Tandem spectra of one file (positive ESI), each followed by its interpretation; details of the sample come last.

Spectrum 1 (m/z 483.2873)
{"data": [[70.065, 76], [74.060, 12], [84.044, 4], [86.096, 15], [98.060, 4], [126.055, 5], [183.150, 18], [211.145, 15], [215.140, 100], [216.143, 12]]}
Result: By mass alone: 86.096 C5H12N+, 74.060 C3H8NO+, 70.065 C4H8N+. Possible markers: 86.096 (leucine or isoleucine immonium), 70.065 (proline immonium). RT = 528 s

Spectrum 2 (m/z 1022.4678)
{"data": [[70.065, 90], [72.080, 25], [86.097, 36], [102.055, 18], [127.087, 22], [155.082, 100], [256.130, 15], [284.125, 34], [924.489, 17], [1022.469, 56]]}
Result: Precursor loses H3PO4 to 924.489. By mass alone: 155.082 C7H11N2O2+, 127.087 C6H11N2O+, 102.055 C4H8NO2+, 86.097 C5H12N+, 72.080 C4H10N+, 70.065 C4H8N+. Possible markers: 86.097 (leucine or isoleucine immonium), 70.065 (proline immonium). RT = 529 s

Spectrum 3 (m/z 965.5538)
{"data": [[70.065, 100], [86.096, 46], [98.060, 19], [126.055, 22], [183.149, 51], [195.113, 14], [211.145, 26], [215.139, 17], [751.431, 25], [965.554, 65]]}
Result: By mass alone: 126.055 C6H8NO2+, 98.060 C5H8NO+, 86.096 C5H12N+, 70.065 C4H8N+. Possible markers: 86.096 (leucine or isoleucine immonium), 70.065 (proline immonium). RT = 527 s

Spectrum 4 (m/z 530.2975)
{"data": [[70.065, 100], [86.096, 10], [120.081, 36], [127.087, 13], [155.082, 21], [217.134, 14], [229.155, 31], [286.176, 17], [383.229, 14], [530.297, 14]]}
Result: [M+H]+ of C27H39N5O6; a weak lead is CCC(C)C(NC(=O)C1CCCN1C(=O)CNC(=O)C1CCCN1C(=O)C(N)Cc1ccccc1)C(=O)O or something close to it. Likely class: Polypeptides. Confidence 0.53. RT = 526 s.
Peak assignments: 530.297 C27H40N5O6+ (precursor) | 383.229 C18H31N4O5+ | 286.176 C13H24N3O4+ | 229.155 C11H21N2O3+ | 217.134 C13H17N2O+ | 155.082 C7H11N2O2+ | 127.087 C6H11N2O+ | 120.081 C8H10N+ | 86.096 C5H12N+ | 70.065 C4H8N+
Chance of each structure for C27H39N5O6 [M+H]+: CCC(C)C(NC(=O)C1CCCN1C(=O)CNC(=O)C1CCCN1C(=O)C(N)Cc1ccccc1)C(=O)O: 0.40 | CC(C)CC(NC(=O)C1CCCN1C(=O)CNC(=O)C1CCCN1C(=O)C(N)Cc1ccccc1)C(=O)O (in silico): 0.04 | none of these: 0.56

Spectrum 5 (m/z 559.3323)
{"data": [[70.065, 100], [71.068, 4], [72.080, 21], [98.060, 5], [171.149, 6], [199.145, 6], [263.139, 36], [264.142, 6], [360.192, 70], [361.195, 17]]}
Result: Likely CC(C)C(N)C(=O)NC(C(=O)N1CCCC1C(=O)N1CCCC1C(=O)NC(Cc1ccccc1)C(=O)O)C(C)C or a close isomer (C29H43N5O6, [M+H]+). Likely class: Polypeptides. What was isolated is the M+1 isotope of that ion. Confidence 0.74. RT = 533 s

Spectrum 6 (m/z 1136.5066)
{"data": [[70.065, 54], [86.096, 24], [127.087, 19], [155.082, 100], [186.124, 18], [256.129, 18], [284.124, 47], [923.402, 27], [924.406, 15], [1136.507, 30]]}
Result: By mass alone: 155.082 C7H11N2O2+, 127.087 C6H11N2O+, 86.096 C5H12N+, 70.065 C4H8N+. Possible markers: 86.096 (leucine or isoleucine immonium), 70.065 (proline immonium). RT = 534 s

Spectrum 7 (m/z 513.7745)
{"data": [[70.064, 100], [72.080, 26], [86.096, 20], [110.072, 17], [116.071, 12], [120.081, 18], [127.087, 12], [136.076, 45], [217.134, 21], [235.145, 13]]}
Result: By mass alone: 136.076 C8H10NO+, 127.087 C6H11N2O+, 120.081 C8H10N+, 116.071 C5H10NO2+, 86.096 C5H12N+, 72.080 C4H10N+. Possible markers: 136.076 (tyrosine immonium), 120.081 (phenylalanine immonium), 86.096 (leucine or isoleucine immonium). RT = 532 s

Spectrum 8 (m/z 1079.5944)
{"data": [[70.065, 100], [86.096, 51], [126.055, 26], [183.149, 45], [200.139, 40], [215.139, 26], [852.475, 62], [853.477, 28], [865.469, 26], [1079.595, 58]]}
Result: By mass alone: 126.055 C6H8NO2+, 86.096 C5H12N+. Possible markers: 86.096 (leucine or isoleucine immonium). RT = 528 s

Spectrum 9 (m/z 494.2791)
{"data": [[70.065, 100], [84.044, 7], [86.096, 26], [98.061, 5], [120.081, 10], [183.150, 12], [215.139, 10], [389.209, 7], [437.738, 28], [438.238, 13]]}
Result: By mass alone: 120.081 C8H10N+, 98.061 C5H8NO+, 86.096 C5H12N+, 84.044 C4H6NO+, 70.065 C4H8N+. Possible markers: 86.096 (leucine or isoleucine immonium), 70.065 (proline immonium). RT = 530 s

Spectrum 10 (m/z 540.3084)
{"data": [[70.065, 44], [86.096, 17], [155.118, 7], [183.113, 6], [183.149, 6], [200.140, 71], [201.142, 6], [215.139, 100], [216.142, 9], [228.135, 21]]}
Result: By mass alone: 155.118 C8H15N2O+, 86.096 C5H12N+, 70.065 C4H8N+. Possible markers: 86.096 (leucine or isoleucine immonium), 70.065 (proline immonium). RT = 531 s

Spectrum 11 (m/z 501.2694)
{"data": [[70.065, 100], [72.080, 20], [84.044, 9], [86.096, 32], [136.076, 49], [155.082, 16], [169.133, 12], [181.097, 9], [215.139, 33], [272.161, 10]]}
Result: Tentative composition C21H37N6O8+. This spectrum alone may not be enough to confirm it. Confidence 0.57. RT = 534 s.
Peak assignments: 272.161 C12H22N3O4+ | 215.139 C10H19N2O3+ | 181.097 C9H13N2O2+ | 169.133 C9H17N2O+ | 155.082 C7H11N2O2+ | 136.076 C8H10NO+ | 86.096 C5H12N+ | 84.044 C4H6NO+ | 72.080 C4H10N+ | 70.065 C4H8N+

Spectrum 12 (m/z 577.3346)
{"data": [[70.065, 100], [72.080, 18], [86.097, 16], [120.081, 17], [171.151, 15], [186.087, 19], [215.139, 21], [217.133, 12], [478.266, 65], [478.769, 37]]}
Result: By mass alone: 120.081 C8H10N+, 86.097 C5H12N+, 70.065 C4H8N+. Possible markers: 120.081 (phenylalanine immonium), 86.097 (leucine or isoleucine immonium), 70.065 (proline immonium). RT = 532 s

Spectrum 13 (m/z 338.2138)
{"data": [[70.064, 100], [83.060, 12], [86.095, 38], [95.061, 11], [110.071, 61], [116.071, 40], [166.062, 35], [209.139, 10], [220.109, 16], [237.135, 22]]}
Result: By mass alone: 116.071 C5H10NO2+, 110.071 C5H8N3+, 95.061 C5H7N2+, 83.060 C4H7N2+. Possible markers: 110.071 (histidine immonium). RT = 525 s

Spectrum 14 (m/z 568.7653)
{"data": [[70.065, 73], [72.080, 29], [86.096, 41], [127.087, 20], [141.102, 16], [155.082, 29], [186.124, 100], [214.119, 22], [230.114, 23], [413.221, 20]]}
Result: By mass alone: 141.102 C7H13N2O+, 127.087 C6H11N2O+, 86.096 C5H12N+, 72.080 C4H10N+, 70.065 C4H8N+. Possible markers: 86.096 (leucine or isoleucine immonium), 70.065 (proline immonium). RT = 533 s

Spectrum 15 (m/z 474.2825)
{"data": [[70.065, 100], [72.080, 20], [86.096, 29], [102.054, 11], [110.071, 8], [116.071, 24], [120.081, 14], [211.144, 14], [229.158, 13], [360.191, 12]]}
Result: By mass alone: 120.081 C8H10N+, 116.071 C5H10NO2+, 110.071 C5H8N3+, 86.096 C5H12N+, 70.065 C4H8N+. Possible markers: 86.096 (leucine or isoleucine immonium), 70.065 (proline immonium). RT = 531 s

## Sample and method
Species: Pseudomonas aeruginosa
MS platform: timsTOF Pro
This injection: time: grown to OD600 about 2; medium: LB medium; material: bacterial cell pellet; strain: isolate F2030; extract: methanol; method: reversed-phase C18 LC-MS, ESI positive, timsTOF Pro
Data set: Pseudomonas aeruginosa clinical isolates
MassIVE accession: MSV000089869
